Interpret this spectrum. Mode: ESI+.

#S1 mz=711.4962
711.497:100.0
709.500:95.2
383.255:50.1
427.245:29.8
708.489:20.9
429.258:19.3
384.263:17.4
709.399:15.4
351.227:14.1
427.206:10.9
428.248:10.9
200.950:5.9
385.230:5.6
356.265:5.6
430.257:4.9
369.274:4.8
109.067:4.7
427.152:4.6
Best ion formula, uncertain: C38H73NaO8P+. This ion alone may not settle the call. RT = 528 s

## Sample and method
Source given for the study: animalia
Mass spectrometer: maXis
Preparation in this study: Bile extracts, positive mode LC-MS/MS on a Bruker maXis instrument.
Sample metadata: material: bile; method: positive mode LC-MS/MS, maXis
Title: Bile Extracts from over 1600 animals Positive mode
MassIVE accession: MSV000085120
